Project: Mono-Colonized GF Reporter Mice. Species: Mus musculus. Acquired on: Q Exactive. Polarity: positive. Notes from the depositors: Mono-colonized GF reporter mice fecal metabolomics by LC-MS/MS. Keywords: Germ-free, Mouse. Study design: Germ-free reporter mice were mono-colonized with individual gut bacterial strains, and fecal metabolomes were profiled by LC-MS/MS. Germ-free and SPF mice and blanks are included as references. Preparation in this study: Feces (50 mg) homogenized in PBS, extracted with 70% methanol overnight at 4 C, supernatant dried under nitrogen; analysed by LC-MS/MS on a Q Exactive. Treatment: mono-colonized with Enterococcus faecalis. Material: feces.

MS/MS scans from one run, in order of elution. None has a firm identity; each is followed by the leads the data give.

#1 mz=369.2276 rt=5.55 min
large [>25%]:
95.086 [C7H11+], 97.065 [C6H9O+], 109.102 [C8H13+], 121.101, 123.081, 123.117 [C9H15+]
small [<25%]:
55.055 [C4H7+], 57.070 [C4H9+], 69.070 [C5H9+], 81.070 [C6H9+], 83.086 [C6H11+], 85.065 [C5H9O+], 90.977, 91.889, 96.922, 99.044 [C5H7O2+], 99.081 [C6H11O+], 107.086 [C8H11+], 111.081 [C7H11O+], 113.060 [C6H9O2+], 131.071 [C6H11O3+], 135.117 [C10H15+], 137.097, 139.112 [C9H15O+], 149.133 [C11H17+], 151.112 [C10H15O+], 155.107 [C9H15O2+], 324.327
Annotation: Likely formula C20H32O6 ([M+H]+, ion C20H33O6+). (p = 0.77)

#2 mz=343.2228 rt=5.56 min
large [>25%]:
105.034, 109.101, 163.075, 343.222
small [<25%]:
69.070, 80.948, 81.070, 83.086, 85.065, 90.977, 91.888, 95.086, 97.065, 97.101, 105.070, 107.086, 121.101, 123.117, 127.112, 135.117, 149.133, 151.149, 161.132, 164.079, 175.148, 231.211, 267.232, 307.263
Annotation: Low-mass fragments fit 161.132 C12H17+, 151.149 C11H19+, 149.133 C11H17+, 135.117 C10H15+, 127.112 C8H15O+, 123.117 C9H15+, 109.101 C8H13+, 107.086 C8H11+, 105.070 C8H9+, 97.101 C7H13+, 97.065 C6H9O+, 95.086 C7H11+, 83.086 C6H11+, 81.070 C6H9+, 69.070 C5H9+. Tentative formulas, best first: C17H31N2O5+, score 0.28.

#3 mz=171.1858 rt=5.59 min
large [>25%]:
100.112 [C6H14N+ (C4H9N lost)]
small [<25%]:
72.045, 72.081 [C4H10N+ (C6H13N lost)], 83.086, 86.096 [C5H12N+ (C5H11N lost)], 88.953, 89.071, 101.116, 111.081, 128.144 [C8H18N+ (C2H5N lost)], 142.147, 171.186 [C10H23N2+ (precursor)]
Annotation: Likely formula C10H22N2 ([M+H]+, ion C10H23N2+). (p = 0.89)

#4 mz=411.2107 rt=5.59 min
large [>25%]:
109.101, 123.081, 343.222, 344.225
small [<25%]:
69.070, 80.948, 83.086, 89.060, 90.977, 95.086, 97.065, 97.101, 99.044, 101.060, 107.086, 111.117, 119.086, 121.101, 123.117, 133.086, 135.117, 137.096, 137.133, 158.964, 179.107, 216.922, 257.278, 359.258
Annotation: Low-mass fragments fit 137.133 C10H17+, 135.117 C10H15+, 133.086 C6H13O3+, 123.117 C9H15+, 119.086 C9H11+, 111.117 C8H15+, 109.101 C8H13+, 107.086 C8H11+, 99.044 C5H7O2+, 97.101 C7H13+, 97.065 C6H9O+, 95.086 C7H11+, 89.060 C4H9O2+, 83.086 C6H11+, 69.070 C5H9+.

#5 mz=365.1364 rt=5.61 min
large [>25%]:
109.102 [C8H13+], 365.136 [C20H22NaO5+ (precursor)]
small [<25%]:
69.070 [C5H9+], 80.948, 81.070 [C6H9+], 83.086 [C6H11+], 89.060, 90.977, 91.889, 95.086 [C7H11+], 107.086 [C8H11+], 111.081 [C7H11O+], 113.060 [C6H9O2+], 123.042 [C5H8NaO2+], 123.080, 123.117 [C9H15+], 125.096 [C8H13O+], 135.117 [C10H15+], 149.133 [C11H17+], 151.148, 165.128 [C11H17O+], 173.133 [C13H17+ (C7H5NaO5 lost)], 195.123, 249.183, 263.198, 291.229, 305.244, 347.258
Annotation: Tentative composition C20H22NaO5+. (p = 0.59)

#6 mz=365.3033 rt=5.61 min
large [>25%]:
365.303 [C21H42NaO3+ (precursor)]
small [<25%]:
69.070 [C5H9+], 80.948, 81.070 [C6H9+], 82.945, 83.086 [C6H11+], 89.060, 90.977, 95.086 [C7H11+], 107.086 [C8H11+], 109.065 [C7H9O+], 109.101 [C8H13+], 111.045, 111.081 [C7H11O+], 121.102, 123.042 [C5H8NaO2+], 123.081, 123.117 [C9H15+], 137.097, 149.133 [C11H17+], 151.112 [C10H15O+], 151.149 [C11H19+], 165.089 [C8H14NaO2+], 195.123, 203.179, 263.198 [C15H28NaO2+ (C6H14O lost)], 305.245 [C18H34NaO2+ (C3H8O lost)], 347.259
Annotation: Tentative composition C21H42NaO3+. (p = 0.75)

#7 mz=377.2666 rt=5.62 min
large [>25%]:
289.250 [C18H34NaO+ (C3H4O3 lost)], 377.267 [C21H38NaO4+ (precursor)]
small [<25%]:
55.055 [C4H7+], 69.070 [C5H9+], 71.049 [C4H7O+], 81.070 [C6H9+], 90.977, 95.086 [C7H11+], 99.044 [C5H7O2+], 99.081 [C6H11O+], 106.951, 107.086 [C8H11+], 109.065 [C7H9O+], 109.102 [C8H13+], 113.060 [C6H9O2+], 121.102, 123.042 [C5H8NaO2+], 123.081, 123.117 [C9H15+], 141.128 [C9H17O+], 146.055, 181.208, 219.101 [C11H16NaO3+ (C10H22O lost)], 290.253, 315.267 [C20H36NaO+ (CH2O3 lost)], 351.694, 359.256 [C21H36NaO3+ (H2O lost)], 361.273
Annotation: Likely formula C21H38O4 ([M+Na]+, ion C21H38NaO4+). (p = 0.76)

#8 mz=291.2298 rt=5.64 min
large [>25%]:
291.230 [C17H32NaO2+ (precursor)]
small [<25%]:
80.948, 81.070 [C6H9+], 90.977, 91.889, 95.086 [C7H11+ (C10H21NaO2 lost)], 107.085 [C8H11+ (C9H21NaO2 lost)], 109.101 [C8H13+ (C9H19NaO2 lost)], 111.081 [C7H11O+ (C10H21NaO lost)], 113.060 [C6H9O2+ (C11H23Na lost)], 123.081, 123.117 [C9H15+ (C8H17NaO2 lost)], 149.133 [C11H17+ (C6H15NaO2 lost)], 164.930, 169.086, 226.064
Annotation: Likely formula C17H32O2 ([M+Na]+, ion C17H32NaO2+). Another ion of the same compound would help confirm this. (p = 0.89)
